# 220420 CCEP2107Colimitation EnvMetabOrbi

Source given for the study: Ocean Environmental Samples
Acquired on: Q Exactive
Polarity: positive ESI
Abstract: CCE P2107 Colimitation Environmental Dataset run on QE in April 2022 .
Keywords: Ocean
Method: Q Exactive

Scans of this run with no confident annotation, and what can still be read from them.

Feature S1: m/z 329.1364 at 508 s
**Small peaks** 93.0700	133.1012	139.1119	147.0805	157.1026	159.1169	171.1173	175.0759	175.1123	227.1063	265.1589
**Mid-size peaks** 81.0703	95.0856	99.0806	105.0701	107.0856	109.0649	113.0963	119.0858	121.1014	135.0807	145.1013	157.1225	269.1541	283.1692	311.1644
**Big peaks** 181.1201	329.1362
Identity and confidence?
Best ion formula, uncertain: C17H22NaO5+.
Possible structures for C17H22O5 [M+Na]+ (probability): 0.23 2-(4-methyl-7-oxooctoxy)carbonylbenzoic acid, CC(=O)CCC(C)CCCOC(=O)c1ccccc1C(=O)O; 0.77 none of these
Peak assignments: m/z 329.1362 C17H22NaO5+ precursor; m/z 227.1063 C15H15O2+; m/z 181.1201 C9H18NaO2+; m/z 175.1123 C12H15O+; m/z 175.0759 C11H11O2+; m/z 171.1173 C13H15+; m/z 159.1169 C12H15+; m/z 157.1225 C9H17O2+; m/z 147.0805 C10H11O+; m/z 145.1013 C11H13+; m/z 139.1119 C9H15O+; m/z 135.0807 C9H11O+; m/z 133.1012 C10H13+; m/z 121.1014 C9H13+; m/z 119.0858 C9H11+; m/z 113.0963 C7H13O+; m/z 109.0649 C7H9O+; m/z 107.0856 C8H11+; m/z 105.0701 C8H9+; m/z 99.0806 C6H11O+; m/z 95.0856 C7H11+; m/z 93.0700 C7H9+; m/z 81.0703 C6H9+

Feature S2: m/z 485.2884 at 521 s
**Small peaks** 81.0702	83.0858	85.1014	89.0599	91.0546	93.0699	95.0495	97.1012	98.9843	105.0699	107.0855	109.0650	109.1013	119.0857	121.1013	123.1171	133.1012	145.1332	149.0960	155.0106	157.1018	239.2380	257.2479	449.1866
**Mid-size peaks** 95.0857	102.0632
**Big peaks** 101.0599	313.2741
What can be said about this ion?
Tentatively the lipid LPG 16:0 (C22H45O9P, [M+H]+).
Peak assignments: m/z 313.2741 C19H37O3+; m/z 109.1013 C8H13+; m/z 101.0599 C5H9O2+; m/z 95.0857 C7H11+; m/z 85.1014 C6H13+; m/z 83.0858 C6H11+; m/z 81.0702 C6H9+

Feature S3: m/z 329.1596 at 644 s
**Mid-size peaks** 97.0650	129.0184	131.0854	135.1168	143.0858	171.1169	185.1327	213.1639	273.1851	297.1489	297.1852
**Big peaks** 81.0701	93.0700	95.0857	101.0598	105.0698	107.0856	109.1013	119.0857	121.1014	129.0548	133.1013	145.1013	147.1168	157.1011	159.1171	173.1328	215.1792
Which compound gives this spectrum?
Best ion formula, uncertain: C16H25O7+.
Peak assignments: m/z 185.1327 C14H17+; m/z 173.1328 C13H17+; m/z 171.1169 C13H15+; m/z 159.1171 C12H15+; m/z 157.1011 C12H13+; m/z 147.1168 C11H15+; m/z 145.1013 C11H13+; m/z 143.0858 C11H11+; m/z 135.1168 C10H15+; m/z 133.1013 C10H13+; m/z 131.0854 C10H11+; m/z 129.0548 C6H9O3+; m/z 129.0184 C5H5O4+; m/z 121.1014 C9H13+; m/z 119.0857 C9H11+; m/z 109.1013 C8H13+; m/z 107.0856 C8H11+; m/z 105.0698 C8H9+; m/z 101.0598 C5H9O2+; m/z 97.0650 C6H9O+; m/z 95.0857 C7H11+; m/z 93.0700 C7H9+; m/z 81.0701 C6H9+
